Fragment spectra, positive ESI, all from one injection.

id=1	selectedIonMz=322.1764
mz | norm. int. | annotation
129.1020 | 100 | C6H13N2O+
120.0813 | 70 | C8H10N+
72.0829 | 63 | 
166.0844 | 30 | 
157.0969 | 8 | C7H13N2O2+
103.0547 | 7 | C8H7+
55.0575 | 7 | 
185.1099 | 6 | 
Interpretation: Likely formula C16H23N3O4 ([M+H]+, ion C16H24N3O4+). This scan alone may not settle the call. RT = 9.0 min.
Candidates for C16H23N3O4 [M+H]+, with the chance of each: Phe-Gly-Val, CC(C)C(NC(=O)CNC(=O)C(N)Cc1ccccc1)C(=O)O, p=40%; not listed, p=60%

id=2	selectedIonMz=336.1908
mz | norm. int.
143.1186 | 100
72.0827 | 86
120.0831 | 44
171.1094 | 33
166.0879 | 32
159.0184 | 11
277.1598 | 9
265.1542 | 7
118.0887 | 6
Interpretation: Composition C17H26N3O4+; not identified further. This scan alone may not settle the call. Some main peaks are unassigned, so the spectrum may be mixed. RT = 9.0 min

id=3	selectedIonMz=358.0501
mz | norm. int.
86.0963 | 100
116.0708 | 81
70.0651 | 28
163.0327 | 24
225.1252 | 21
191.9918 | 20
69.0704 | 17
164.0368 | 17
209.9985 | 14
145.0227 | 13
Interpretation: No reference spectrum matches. No confident formula. Fragments with one fitting formula: 116.0708 C5H10NO2+, 86.0963 C5H12N+, 70.0651 C4H8N+, 69.0704 C5H9+. Often a marker: 86.0963 (leucine or isoleucine immonium), 70.0651 (proline immonium); isomers are possible. RT = 9.0 min

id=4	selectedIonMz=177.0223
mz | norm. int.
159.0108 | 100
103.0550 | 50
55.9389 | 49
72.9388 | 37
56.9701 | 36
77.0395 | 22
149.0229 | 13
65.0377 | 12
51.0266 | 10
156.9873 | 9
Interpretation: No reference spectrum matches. No confident formula. RT = 9.1 min

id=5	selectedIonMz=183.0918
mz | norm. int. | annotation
183.0917 | 100 | precursor
115.0553 | 41 | C9H7+ (C3H4N2 lost)
168.0672 | 18 | 
140.0504 | 13 | C10H6N+ (C2H5N lost)
89.0401 | 9 | 
141.0576 | 9 | C10H7N+•
167.0598 | 8 | C11H7N2+ (CH4 lost)
181.0742 | 7 | 
142.0647 | 6 | C10H8N+ (C2H3N lost)
154.0654 | 6 | C11H8N+ (CH3N lost)
Interpretation: Tentatively Harman, Cc1nccc2c1[nH]c1ccccc12 (C12H10N2, [M+H]+). Class: Harmala alkaloids. RT = 9.1 min.
Candidates for C12H10N2 [M+H]+, with the chance of each: Harman, Cc1nccc2c1[nH]c1ccccc12, p=66%; not listed, p=34%

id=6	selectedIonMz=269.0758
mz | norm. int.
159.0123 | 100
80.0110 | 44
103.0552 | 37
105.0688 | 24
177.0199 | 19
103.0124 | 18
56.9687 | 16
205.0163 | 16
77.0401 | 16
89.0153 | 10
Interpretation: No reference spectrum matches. No confident formula. Fragments with one fitting formula: 103.0552 C8H7+. RT = 9.1 min

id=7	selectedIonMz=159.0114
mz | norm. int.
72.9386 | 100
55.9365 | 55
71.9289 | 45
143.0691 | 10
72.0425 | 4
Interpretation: Likely inorganic or metal-containing ion. RT = 9.1 min

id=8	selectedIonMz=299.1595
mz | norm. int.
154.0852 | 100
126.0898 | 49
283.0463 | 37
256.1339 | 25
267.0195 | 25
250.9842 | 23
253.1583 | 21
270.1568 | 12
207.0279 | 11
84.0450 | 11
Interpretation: Composition C14H23N2O5+; not identified further. This scan alone may not settle the call. Some main peaks are unassigned, so the spectrum may be mixed. RT = 9.1 min

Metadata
Source given for the study: vinegar
Instrument: Agilent 5977B,  TripleTOF5600
This injection: material: commercial vinegar
Project: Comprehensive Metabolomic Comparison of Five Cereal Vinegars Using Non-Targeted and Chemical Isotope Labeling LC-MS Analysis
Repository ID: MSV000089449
